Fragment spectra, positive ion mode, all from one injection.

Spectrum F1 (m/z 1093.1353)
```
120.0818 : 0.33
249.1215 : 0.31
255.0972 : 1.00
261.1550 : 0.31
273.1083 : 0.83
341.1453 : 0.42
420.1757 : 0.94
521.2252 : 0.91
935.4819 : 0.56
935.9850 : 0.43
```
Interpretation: Not annotated. It comes off at 5.3 min.

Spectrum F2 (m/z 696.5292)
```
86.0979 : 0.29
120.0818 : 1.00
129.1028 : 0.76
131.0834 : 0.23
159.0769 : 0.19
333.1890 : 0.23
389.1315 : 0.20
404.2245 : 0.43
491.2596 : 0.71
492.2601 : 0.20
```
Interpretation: Fragments with one fitting formula: 86.0979 C5H12N+. Possible markers: 86.0979 (leucine or isoleucine immonium). It comes off at 5.0 min.

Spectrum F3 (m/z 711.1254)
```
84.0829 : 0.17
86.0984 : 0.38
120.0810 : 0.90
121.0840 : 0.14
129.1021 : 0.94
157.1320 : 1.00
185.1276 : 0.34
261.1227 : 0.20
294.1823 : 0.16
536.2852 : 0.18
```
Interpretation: Fragments with one fitting formula: 86.0984 C5H12N+, 84.0829 C5H10N+. Possible markers: 86.0984 (leucine or isoleucine immonium), 84.0829 (lysine or pipecolate immonium). It comes off at 4.8 min.

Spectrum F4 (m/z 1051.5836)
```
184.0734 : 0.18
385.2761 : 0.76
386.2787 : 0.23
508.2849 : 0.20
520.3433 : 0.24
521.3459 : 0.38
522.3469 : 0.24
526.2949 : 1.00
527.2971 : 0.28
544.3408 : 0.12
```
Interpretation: Tentative composition C54H89N2O14P2+. Much of the strong signal is not assigned to this ion. It comes off at 6.8 min.

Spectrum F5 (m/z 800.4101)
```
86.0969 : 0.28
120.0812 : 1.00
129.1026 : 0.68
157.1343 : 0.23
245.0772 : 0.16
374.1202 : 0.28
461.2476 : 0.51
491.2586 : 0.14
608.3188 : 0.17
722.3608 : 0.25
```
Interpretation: Neutral losses: C6H6 to 722.3608. Fragments with one fitting formula: 86.0969 C5H12N+. Possible markers: 86.0969 (leucine or isoleucine immonium). It comes off at 4.9 min.

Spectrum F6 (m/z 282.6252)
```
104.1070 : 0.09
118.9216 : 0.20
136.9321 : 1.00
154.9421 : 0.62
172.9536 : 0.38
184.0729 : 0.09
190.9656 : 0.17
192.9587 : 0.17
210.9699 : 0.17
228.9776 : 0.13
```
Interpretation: Reads as inorganic or metal-containing ion. (p = 0.80). It comes off at 6.8 min.

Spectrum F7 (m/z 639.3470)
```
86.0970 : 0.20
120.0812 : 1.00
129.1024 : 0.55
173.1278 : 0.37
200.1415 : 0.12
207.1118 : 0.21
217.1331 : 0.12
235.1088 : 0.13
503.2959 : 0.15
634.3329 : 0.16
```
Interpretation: Fragments with one fitting formula: 86.0970 C5H12N+. It comes off at 5.2 min.

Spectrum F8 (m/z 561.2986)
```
104.1083 : 0.39
146.9805 : 0.19
184.0735 : 0.06
359.2595 : 0.06
381.2387 : 0.06
461.2074 : 0.05 = C23H35NaO6P+ (loss of C6H12O)
477.1703 : 0.05
505.2340 : 1.00 = C25H39NaO7P+ (loss of C4H8)
506.2339 : 0.18
524.3181 : 0.05
```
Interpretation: Tentative composition C29H47NaO7P+. Another ion of the same compound would help confirm this. (p = 0.68). It comes off at 6.6 min.

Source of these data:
Source given for the study: food metagenome
Instrument: maXis
Study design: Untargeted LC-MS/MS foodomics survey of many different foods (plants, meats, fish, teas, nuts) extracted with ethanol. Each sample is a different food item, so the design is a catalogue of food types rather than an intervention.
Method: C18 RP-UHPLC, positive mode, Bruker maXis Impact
Extract: ethanol
Material: utaka (fish)
Setting: food
Food type: Fish_NS_as_to_type_raw
Title: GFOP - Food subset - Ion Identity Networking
